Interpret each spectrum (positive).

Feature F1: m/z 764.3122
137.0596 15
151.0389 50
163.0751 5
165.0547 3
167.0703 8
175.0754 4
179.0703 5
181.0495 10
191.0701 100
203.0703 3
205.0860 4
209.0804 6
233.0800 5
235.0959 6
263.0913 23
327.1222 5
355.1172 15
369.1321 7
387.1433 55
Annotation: [M+NH4]+ of C37H46O16; a weak lead is COc1cc(C2OC(c3cc(OC)c(OC(CO)C(O)c4ccc(OC5OC(CO)C(O)C(O)C5O)c(OC)c4)c(OC)c3)C3COCC23)ccc1O or something close to it. Retention time: 5.0 min.
Peak assignments: 137.0596 C8H9O2+; 151.0389 C8H7O3+; 163.0751 C10H11O2+; 167.0703 C9H11O3+; 175.0754 C11H11O2+; 179.0703 C10H11O3+; 181.0495 C9H9O4+; 191.0701 C11H11O3+; 205.0860 C12H13O3+; 209.0804 C11H13O4+; 233.0800 C13H13O4+; 235.0959 C13H15O4+; 263.0913 C14H15O5+; 327.1222 C19H19O5+; 355.1172 C20H19O6+; 369.1321 C21H21O6+; 387.1433 C21H23O7+

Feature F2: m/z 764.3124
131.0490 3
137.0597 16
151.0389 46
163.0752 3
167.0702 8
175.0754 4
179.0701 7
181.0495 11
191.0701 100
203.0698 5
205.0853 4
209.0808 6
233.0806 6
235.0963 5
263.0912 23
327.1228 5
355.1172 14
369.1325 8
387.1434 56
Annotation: [M+NH4]+ of C37H46O16; a weak lead is COc1cc(C2OC(c3cc(OC)c(OC(CO)C(O)c4ccc(OC5OC(CO)C(O)C(O)C5O)c(OC)c4)c(OC)c3)C3COCC23)ccc1O or something close to it. Retention time: 5.0 min.
Peak assignments: 137.0597 C8H9O2+; 151.0389 C8H7O3+; 167.0702 C9H11O3+; 175.0754 C11H11O2+; 179.0701 C10H11O3+; 181.0495 C9H9O4+; 191.0701 C11H11O3+; 203.0698 C12H11O3+; 205.0853 C12H13O3+; 209.0808 C11H13O4+; 233.0806 C13H13O4+; 235.0963 C13H15O4+; 263.0912 C14H15O5+; 327.1228 C19H19O5+; 355.1172 C20H19O6+; 369.1325 C21H21O6+; 387.1434 C21H23O7+

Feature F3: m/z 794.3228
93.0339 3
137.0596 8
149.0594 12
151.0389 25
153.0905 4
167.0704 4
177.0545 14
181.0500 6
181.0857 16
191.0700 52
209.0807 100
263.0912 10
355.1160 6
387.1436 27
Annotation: [M+NH4]+ of C38H48O17; a weak lead is COc1cc(C(O)C(CO)Oc2c(OC)cc(C3OC(c4cc(OC)c(O)c(OC)c4)C4COCC34)cc2OC)ccc1OC1OC(CO)C(O)C(O)C1O or something close to it. Retention time: 5.0 min.
Peak assignments: 137.0596 C8H9O2+; 149.0594 C9H9O2+; 151.0389 C8H7O3+; 153.0905 C9H13O2+; 167.0704 C9H11O3+; 177.0545 C10H9O3+; 181.0500 C9H9O4+; 181.0857 C10H13O3+; 191.0700 C11H11O3+; 209.0807 C11H13O4+; 263.0912 C14H15O5+; 387.1436 C21H23O7+

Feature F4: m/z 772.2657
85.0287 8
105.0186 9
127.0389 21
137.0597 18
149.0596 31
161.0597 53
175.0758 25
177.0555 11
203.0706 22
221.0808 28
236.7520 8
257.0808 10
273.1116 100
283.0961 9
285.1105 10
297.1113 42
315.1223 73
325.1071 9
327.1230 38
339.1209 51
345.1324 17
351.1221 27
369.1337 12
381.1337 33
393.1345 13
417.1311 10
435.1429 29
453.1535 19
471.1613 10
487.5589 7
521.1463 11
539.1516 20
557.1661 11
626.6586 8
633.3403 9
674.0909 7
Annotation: C34H46NO19+; most likely C34H42O19 as [M+NH4]+. No structure assigned. Retention time: 5.1 min.
Peak assignments: 85.0287 C4H5O2+; 105.0186 C3H5O4+; 127.0389 C6H7O3+; 137.0597 C8H9O2+; 149.0596 C9H9O2+; 161.0597 C10H9O2+; 175.0758 C11H11O2+; 177.0555 C10H9O3+; 203.0706 C12H11O3+; 221.0808 C12H13O4+; 257.0808 C15H13O4+; 273.1116 C16H17O4+; 283.0961 C17H15O4+; 297.1113 C18H17O4+; 315.1223 C18H19O5+; 325.1071 C19H17O5+; 327.1230 C19H19O5+; 345.1324 C19H21O6+; 351.1221 C21H19O5+; 369.1337 C21H21O6+; 381.1337 C22H21O6+; 393.1345 C23H21O6+; 453.1535 C25H25O8+

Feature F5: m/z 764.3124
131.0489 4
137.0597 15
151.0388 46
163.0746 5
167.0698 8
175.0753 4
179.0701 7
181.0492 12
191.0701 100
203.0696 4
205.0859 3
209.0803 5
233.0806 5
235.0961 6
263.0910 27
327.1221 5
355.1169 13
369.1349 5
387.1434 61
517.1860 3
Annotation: [M+NH4]+ of C37H46O16; a weak lead is COc1cc(C2OC(c3cc(OC)c(OC(CO)C(O)c4ccc(OC5OC(CO)C(O)C(O)C5O)c(OC)c4)c(OC)c3)C3COCC23)ccc1O or something close to it. Retention time: 5.1 min.
Peak assignments: 131.0489 C9H7O+; 137.0597 C8H9O2+; 151.0388 C8H7O3+; 163.0746 C10H11O2+; 167.0698 C9H11O3+; 179.0701 C10H11O3+; 181.0492 C9H9O4+; 191.0701 C11H11O3+; 209.0803 C11H13O4+; 233.0806 C13H13O4+; 235.0961 C13H15O4+; 263.0910 C14H15O5+; 327.1221 C19H19O5+; 355.1169 C20H19O6+; 369.1349 C21H21O6+; 387.1434 C21H23O7+

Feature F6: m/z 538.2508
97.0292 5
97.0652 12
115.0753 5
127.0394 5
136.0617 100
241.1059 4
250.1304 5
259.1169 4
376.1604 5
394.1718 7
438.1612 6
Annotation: By mass alone: 97.0652 C6H9O+, 97.0292 C5H5O2+. No formula scored well. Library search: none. Retention time: 5.1 min.

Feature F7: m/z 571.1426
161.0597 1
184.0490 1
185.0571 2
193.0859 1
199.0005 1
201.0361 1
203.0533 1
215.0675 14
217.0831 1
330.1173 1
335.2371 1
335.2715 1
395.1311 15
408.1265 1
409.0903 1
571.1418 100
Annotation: C26H28NaO13+; most likely C26H28O13 as [M+Na]+. No structure assigned. Retention time: 5.1 min.
Possible structures for C26H28O13 [M+Na]+ (probability): COc1cc(C2Oc3ccc4ccc(=O)oc4c3OC2COC2OC(CO)C(O)C(O)C2O)cc(OC)c1O (in silico) (0.10); COc1cc(C2Oc3ccc4ccc(=O)oc4c3OC2CO)cc(OC)c1OC1OC(CO)C(O)C(O)C1O (0.04); something else (0.86)
Peak assignments: 161.0597 C10H9O2+; 185.0571 C10H10NaO2+; 193.0859 C11H13O3+; 201.0361 C6H10NaO6+; 203.0533 C6H12NaO6+; 215.0675 C11H12NaO3+; 217.0831 C11H14NaO3+; 409.0903 C20H18NaO8+; 571.1418 C26H28NaO13+ precursor

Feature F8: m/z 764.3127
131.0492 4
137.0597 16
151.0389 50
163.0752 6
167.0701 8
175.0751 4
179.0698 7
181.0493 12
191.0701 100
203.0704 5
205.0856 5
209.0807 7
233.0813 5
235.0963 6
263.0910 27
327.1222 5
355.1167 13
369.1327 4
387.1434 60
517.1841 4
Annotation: [M+NH4]+ of C37H46O16; a weak lead is COc1cc(C2OC(c3cc(OC)c(OC(CO)C(O)c4ccc(OC5OC(CO)C(O)C(O)C5O)c(OC)c4)c(OC)c3)C3COCC23)ccc1O or something close to it. Retention time: 5.1 min.
Peak assignments: 137.0597 C8H9O2+; 151.0389 C8H7O3+; 163.0752 C10H11O2+; 167.0701 C9H11O3+; 175.0751 C11H11O2+; 179.0698 C10H11O3+; 181.0493 C9H9O4+; 191.0701 C11H11O3+; 203.0704 C12H11O3+; 205.0856 C12H13O3+; 209.0807 C11H13O4+; 233.0813 C13H13O4+; 235.0963 C13H15O4+; 263.0910 C14H15O5+; 327.1222 C19H19O5+; 355.1167 C20H19O6+; 369.1327 C21H21O6+; 387.1434 C21H23O7+

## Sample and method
Sample origin: Matricaria chamomilla var. recutita
Mass spectrometer: Orbitrap Fusion
Setting: botanical garden, adult live plants
Material: leaf
Data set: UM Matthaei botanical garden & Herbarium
